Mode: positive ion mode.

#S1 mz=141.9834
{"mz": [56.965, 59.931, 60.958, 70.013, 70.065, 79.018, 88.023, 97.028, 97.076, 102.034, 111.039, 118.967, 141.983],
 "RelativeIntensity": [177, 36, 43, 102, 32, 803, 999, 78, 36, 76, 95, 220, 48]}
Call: Likely inorganic or metal-containing ion. This scan alone may not settle the call. (p = 0.78). tR 6.9 min.

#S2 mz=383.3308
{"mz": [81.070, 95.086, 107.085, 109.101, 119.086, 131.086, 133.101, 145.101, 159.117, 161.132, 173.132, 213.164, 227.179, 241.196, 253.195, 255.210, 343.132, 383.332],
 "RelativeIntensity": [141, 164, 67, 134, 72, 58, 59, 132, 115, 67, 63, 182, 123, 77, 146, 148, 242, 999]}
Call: Ion formula C27H43O+; adduct and structure open. Likely class: Steroids and steroid derivatives. (p = 1.00). tR 7.1 min.
Assigned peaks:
81.070: C6H9+
95.086: C7H11+
107.085: C8H11+
109.101: C8H13+
119.086: C9H11+
131.086: C10H11+
133.101: C10H13+
145.101: C11H13+
159.117: C12H15+
161.132: C12H17+
173.132: C13H17+
213.164: C16H21+ (loss of C11H22O)
227.179: C17H23+ (loss of C10H20O)
241.196: C18H25+ (loss of C9H18O)
253.195: C19H25+ (loss of C8H18O)
255.210: C19H27+ (loss of C8H16O)
383.332: C27H43O+ (precursor)

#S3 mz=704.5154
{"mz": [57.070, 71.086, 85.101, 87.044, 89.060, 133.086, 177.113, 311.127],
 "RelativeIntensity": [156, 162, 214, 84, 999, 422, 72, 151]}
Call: [M+NH4]+ of C34H70O13; a weak lead is CCCCCCCCCCOCCOCCOCCOCCOCCOCCOCCOCCOCCOCCOCCOCCO or something close to it. Likely class: Organooxygen compounds. (p = 0.57). tR 7.1 min.
Candidates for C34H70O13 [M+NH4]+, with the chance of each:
CCCCCCCCCCOCCOCCOCCOCCOCCOCCOCCOCCOCCOCCOCCOCCO 0.57
not listed 0.43
Assigned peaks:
57.070: C4H9+
71.086: C5H11+
85.101: C6H13+
87.044: C4H7O2+
89.060: C4H9O2+
133.086: C6H13O3+
177.113: C8H17O4+

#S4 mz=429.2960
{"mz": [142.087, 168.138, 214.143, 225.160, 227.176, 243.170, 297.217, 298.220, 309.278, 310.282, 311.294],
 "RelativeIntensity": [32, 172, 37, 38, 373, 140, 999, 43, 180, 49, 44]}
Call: Formula candidates: C22H41N2O6+, score 0.73. Top candidate: [M+H]+ of C22H40N2O6. If C22H41N2O6+: main product ions: 311.294 C20H39O2+, 309.278 C20H37O2+, 297.217 C16H29N2O3+, 243.170 C12H23N2O3+, 227.176 C12H23N2O2+, 168.138 C10H18NO+. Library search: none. tR 7.0 min.

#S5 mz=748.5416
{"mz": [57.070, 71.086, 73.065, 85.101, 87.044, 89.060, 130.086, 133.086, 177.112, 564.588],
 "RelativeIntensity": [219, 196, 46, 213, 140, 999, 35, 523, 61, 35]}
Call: [M+NH4]+ of C36H74O14; a weak lead is CCCCCCCCCCOCCOCCOCCOCCOCCOCCOCCOCCOCCOCCOCCOCCOCCO or something close to it. (p = 0.61). tR 7.1 min.
Candidates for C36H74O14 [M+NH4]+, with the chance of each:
CCCCCCCCCCOCCOCCOCCOCCOCCOCCOCCOCCOCCOCCOCCOCCOCCO 0.61
not listed 0.39
Assigned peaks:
57.070: C4H9+
71.086: C5H11+
73.065: C4H9O+
85.101: C6H13+
87.044: C4H7O2+
89.060: C4H9O2+
133.086: C6H13O3+
177.112: C8H17O4+

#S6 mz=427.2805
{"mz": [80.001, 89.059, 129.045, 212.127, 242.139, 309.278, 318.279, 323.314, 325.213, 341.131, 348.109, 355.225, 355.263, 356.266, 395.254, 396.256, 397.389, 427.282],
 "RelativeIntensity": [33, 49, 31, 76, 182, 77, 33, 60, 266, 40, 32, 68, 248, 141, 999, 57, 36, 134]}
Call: Neutral losses: CH4O to 395.254. Formula candidates: C22H39N2O6+, score 0.29. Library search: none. tR 7.0 min.

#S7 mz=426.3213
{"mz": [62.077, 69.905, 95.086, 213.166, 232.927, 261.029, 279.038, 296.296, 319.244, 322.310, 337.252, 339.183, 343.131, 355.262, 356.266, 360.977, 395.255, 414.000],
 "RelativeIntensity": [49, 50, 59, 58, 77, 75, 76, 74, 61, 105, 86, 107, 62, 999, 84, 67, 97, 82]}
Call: Ion formula C24H44NO5+; adduct and structure open. tR 6.9 min.

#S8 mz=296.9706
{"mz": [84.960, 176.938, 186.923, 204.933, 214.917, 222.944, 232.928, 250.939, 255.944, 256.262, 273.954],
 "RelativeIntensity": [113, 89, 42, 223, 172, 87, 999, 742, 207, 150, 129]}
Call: Likely inorganic or metal-containing ion. (p = 0.80). tR 7.0 min.

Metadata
Source given for the study: Mammalia
Instrument: Q Exactive
Sample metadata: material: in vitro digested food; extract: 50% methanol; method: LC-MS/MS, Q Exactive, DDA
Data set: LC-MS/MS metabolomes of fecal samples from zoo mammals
Keywords: Feces
Accession: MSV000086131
